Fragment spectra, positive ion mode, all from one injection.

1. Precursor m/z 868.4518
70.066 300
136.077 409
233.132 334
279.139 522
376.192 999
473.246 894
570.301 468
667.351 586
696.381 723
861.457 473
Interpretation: By mass alone: 136.077 C8H10NO+, 70.066 C4H8N+. RT = 4.5 min

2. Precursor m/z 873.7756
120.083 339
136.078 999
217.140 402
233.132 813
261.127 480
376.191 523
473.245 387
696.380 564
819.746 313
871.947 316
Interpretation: Losses from the precursor: 3 H2O to 819.746. RT = 4.5 min

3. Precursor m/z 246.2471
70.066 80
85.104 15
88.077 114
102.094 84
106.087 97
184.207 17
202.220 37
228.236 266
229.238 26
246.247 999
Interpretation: Losses from the precursor: H2O to 228.236. RT = 4.6 min

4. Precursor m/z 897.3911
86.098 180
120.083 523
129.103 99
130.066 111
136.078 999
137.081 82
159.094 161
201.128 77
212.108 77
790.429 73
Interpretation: By mass alone: 130.066 C9H8N+, 86.098 C5H12N+. RT = 5.0 min

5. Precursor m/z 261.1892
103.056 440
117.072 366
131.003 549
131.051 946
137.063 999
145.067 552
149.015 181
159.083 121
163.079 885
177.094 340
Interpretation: Unknown. RT = 5.2 min

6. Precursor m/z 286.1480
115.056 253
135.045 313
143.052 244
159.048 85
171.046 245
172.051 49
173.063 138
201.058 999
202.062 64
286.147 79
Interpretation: Ranked ion formulas (unconfirmed): C14H24NO3S+ 0.55. If right, neutral C14H23NO3S, [M+H]+. If C14H24NO3S+: peaks explained: 201.058 C9H13O3S+, 173.063 C8H13O2S+, 159.048 C7H11O2S+, 143.052 C7H11OS+, 135.045 C8H7O2+. RT = 5.6 min

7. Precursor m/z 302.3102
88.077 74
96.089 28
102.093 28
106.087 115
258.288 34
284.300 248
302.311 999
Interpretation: Losses from the precursor: H2O to 284.300. By mass alone: 88.077 C4H10NO+. RT = 5.9 min

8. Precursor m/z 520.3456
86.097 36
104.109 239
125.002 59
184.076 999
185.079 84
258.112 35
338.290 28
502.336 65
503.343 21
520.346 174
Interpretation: A weak lead: LPC 18:2, C26H50NO7P, [M+H]+. A better scan would help confirm this. Estimated probability 0.65. RT = 6.4 min.
Peak formulas, by exact mass: 520.346: precursor; 184.076: C12H10NO+

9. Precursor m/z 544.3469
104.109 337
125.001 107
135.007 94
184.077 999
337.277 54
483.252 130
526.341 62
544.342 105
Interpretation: Likely the lipid LPC 20:4 (C28H50NO7P, [M+H]+). Estimated probability 0.87. RT = 6.4 min.
Peak formulas, by exact mass: 544.342: precursor; 337.277: C21H37O3+; 184.077: C12H10NO+; 125.001: C2H6O4P+

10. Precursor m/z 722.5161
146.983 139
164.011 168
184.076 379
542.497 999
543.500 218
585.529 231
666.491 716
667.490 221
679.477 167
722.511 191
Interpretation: Best ion formula, uncertain: C39H74NNaO7P+. A better scan would help confirm this. Estimated probability 0.72. RT = 7.8 min.
Peak formulas, by exact mass: 722.511: precursor; 184.076: C12H10NO+; 146.983: C2H5NaO4P+

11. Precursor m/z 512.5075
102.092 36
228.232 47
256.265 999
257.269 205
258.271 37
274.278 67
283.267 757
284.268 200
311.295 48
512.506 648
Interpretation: Best ion formula, uncertain: C32H66NO3+. A better scan would help confirm this. RT = 8.9 min

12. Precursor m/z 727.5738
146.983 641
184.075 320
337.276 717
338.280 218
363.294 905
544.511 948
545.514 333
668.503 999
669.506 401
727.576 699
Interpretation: Likely formula C39H81N2O6P ([M+Na]+, ion C39H81N2NaO6P+). A better scan would help confirm this. Estimated probability 0.85. RT = 9.0 min.
Peak formulas, by exact mass: 727.576: precursor; 668.503: C36H72NNaO6P+; 146.983: C2H5NaO4P+

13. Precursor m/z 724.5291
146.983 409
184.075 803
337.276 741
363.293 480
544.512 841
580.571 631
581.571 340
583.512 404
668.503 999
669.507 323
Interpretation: Best ion formula, uncertain: C41H75NO7P+. Estimated probability 0.89. RT = 9.0 min.
Peak formulas, by exact mass: 668.503: C38H71NO6P+; 583.512: C39H67O3+; 544.512: C36H66NO2+; 363.293: C23H39O3+; 337.276: C21H37O3+

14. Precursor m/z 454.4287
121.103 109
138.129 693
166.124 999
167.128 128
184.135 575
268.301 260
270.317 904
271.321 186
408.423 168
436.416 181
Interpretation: Tentatively 10-(octadecylamino)-10-oxodecanoic acid, CCCCCCCCCCCCCCCCCCNC(=O)CCCCCCCCC(=O)O or a related isomer (C28H55NO3, [M+H]+). Estimated probability 0.69. RT = 9.2 min.
Peak formulas, by exact mass: 436.416: C28H54NO2+; 408.423: C27H54NO+; 270.317: C18H40N+; 268.301: C18H38N+; 184.135: C10H18NO2+; 166.124: C10H16NO+; 138.129: C9H16N+; 121.103: C9H13+
Ranked candidates for C28H55NO3 [M+H]+: 10-(octadecylamino)-10-oxodecanoic acid, CCCCCCCCCCCCCCCCCCNC(=O)CCCCCCCCC(=O)O (0.69); not listed (0.31)

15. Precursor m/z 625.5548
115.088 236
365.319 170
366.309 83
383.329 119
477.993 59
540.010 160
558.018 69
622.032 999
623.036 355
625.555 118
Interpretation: The ion is C37H73N2O5+. Much of the strong signal is not assigned to this ion. RT = 9.2 min

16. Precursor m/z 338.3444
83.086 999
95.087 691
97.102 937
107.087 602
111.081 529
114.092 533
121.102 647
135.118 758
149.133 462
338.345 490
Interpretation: Likely formula C22H43NO ([M+H]+, ion C22H44NO+). Class: Fatty Acyls. Estimated probability 0.96. RT = 9.2 min.
Peak formulas, by exact mass: 338.345: precursor; 149.133: C11H17+; 135.118: C10H15+; 121.102: C9H13+; 114.092: C6H12NO+; 111.081: C7H11O+; 107.087: C8H11+; 97.102: C7H13+; 95.087: C7H11+; 83.086: C6H11+

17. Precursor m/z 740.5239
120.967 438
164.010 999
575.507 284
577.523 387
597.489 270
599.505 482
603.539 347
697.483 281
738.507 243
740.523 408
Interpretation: Best ion formula, uncertain: C39H76NNaO8P+. Estimated probability 0.79. RT = 9.3 min.
Peak formulas, by exact mass: 740.523: precursor; 697.483: C37H71NaO8P+; 599.505: C37H68NaO4+

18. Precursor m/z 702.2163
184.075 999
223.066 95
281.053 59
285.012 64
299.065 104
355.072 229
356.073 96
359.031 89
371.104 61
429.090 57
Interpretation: Likely siloxane background ion. Estimated probability 0.95. RT = 9.4 min

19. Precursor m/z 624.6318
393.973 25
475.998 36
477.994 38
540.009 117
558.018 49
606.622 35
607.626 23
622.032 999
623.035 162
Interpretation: Best ion formula, uncertain: C40H82NO3+. Much of the strong signal is not assigned to this ion. RT = 9.4 min

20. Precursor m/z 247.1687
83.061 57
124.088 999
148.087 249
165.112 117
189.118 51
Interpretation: Best ion formula, uncertain: C12H19N6+. Estimated probability 0.74. RT = 9.7 min.
Peak formulas, by exact mass: 148.087: C8H10N3+; 124.088: C6H10N3+; 83.061: C4H7N2+

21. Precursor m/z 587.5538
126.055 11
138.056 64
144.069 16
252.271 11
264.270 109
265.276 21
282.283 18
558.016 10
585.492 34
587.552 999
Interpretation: Tentatively N-[2-(hexadecanoylamino)ethyl]octadecanamide, CCCCCCCCCCCCCCCCCC(=O)NCCNC(=O)CCCCCCCCCCCCCCC or a related isomer (C36H72N2O2, [M+Na]+). This ion alone may not settle the call. Estimated probability 0.66. RT = 9.7 min.
Peak formulas, by exact mass: 587.552: precursor; 264.270: C18H34N+; 252.271: C17H34N+; 126.055: C6H8NO2+

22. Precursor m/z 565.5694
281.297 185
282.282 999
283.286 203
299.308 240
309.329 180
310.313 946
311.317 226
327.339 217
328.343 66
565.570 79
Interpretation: [M+H]+ of C36H72N2O2; probably N-[2-(hexadecanoylamino)ethyl]octadecanamide, CCCCCCCCCCCCCCCCCC(=O)NCCNC(=O)CCCCCCCCCCCCCCC or a near isomer. Class: Fatty Acyls. Estimated probability 0.73. RT = 9.8 min.
Peak formulas, by exact mass: 565.570: precursor; 327.339: C20H43N2O+; 310.313: C20H40NO+; 309.329: C20H41N2+; 299.308: C18H39N2O+; 282.282: C18H36NO+; 281.297: C18H37N2+
Ranked candidates for C36H72N2O2 [M+H]+: N-[2-(hexadecanoylamino)ethyl]octadecanamide, CCCCCCCCCCCCCCCCCC(=O)NCCNC(=O)CCCCCCCCCCCCCCC (0.73); not listed (0.27)

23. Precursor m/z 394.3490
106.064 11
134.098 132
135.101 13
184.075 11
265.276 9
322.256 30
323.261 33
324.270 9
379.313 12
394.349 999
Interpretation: The ion is C28H44N+. A better scan would help confirm this. RT = 9.8 min

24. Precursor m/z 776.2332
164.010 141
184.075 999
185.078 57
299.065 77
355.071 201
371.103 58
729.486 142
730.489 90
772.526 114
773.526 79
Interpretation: Likely siloxane background ion. A better scan would help confirm this. Estimated probability 0.93. RT = 9.9 min

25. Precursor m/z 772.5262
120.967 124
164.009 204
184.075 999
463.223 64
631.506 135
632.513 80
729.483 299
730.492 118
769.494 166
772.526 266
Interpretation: Best ion formula, uncertain: C43H76NNaO7P+. Class: Glycerophospholipids. A better scan would help confirm this. Estimated probability 0.75. RT = 9.9 min.
Peak formulas, by exact mass: 772.526: precursor; 730.492: C41H72NaO7P+•; 729.483: C41H71NaO7P+; 632.513: C37H72NNaO3P+; 164.009: C2H8NNaO4P+

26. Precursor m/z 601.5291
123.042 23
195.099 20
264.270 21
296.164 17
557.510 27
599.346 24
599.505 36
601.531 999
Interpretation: Likely inorganic or metal-containing ion. A better scan would help confirm this. Estimated probability 0.78. RT = 10.0 min

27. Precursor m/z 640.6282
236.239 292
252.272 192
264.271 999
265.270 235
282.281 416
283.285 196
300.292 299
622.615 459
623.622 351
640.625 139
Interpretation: A weak lead: Cer 40:0;O3, C40H81NO4, [M+H]+. Estimated probability 0.64. RT = 10.3 min.
Peak formulas, by exact mass: 640.625: precursor; 622.615: C40H80NO3+; 300.292: C18H38NO2+; 282.281: C18H36NO+; 264.271: C18H34N+; 236.239: C16H30N+

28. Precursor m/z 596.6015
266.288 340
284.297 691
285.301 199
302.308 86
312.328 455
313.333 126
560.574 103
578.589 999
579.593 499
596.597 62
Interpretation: Best ion formula, uncertain: C38H78NO3+. A better scan would help confirm this. Estimated probability 0.69. RT = 10.4 min.
Peak formulas, by exact mass: 596.597: precursor; 578.589: C38H76NO2+; 312.328: C20H42NO+; 302.308: C18H40NO2+; 284.297: C18H38NO+

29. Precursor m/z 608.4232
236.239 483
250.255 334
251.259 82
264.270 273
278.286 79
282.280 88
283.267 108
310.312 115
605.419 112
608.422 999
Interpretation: Likely formula C36H60NO3P ([M+Na]+, ion C36H60NNaO3P+). Class: Benzene and substituted derivatives. This ion alone may not settle the call. Estimated probability 0.77. RT = 10.5 min.
Peak formulas, by exact mass: 608.422: precursor; 278.286: C19H36N+; 264.270: C18H34N+; 250.255: C17H32N+; 236.239: C16H30N+

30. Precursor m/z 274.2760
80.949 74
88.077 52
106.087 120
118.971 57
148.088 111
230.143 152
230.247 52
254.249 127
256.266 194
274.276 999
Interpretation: Likely formula C16H35NO2 ([M+H]+, ion C16H36NO2+). RT = 10.8 min

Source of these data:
Organism: Homo sapiens
MS platform: maXis
Extract: methanol
Time: time point 8
Material: saliva
Method: Vials
Data set: SEED - Saliva Metabolomics
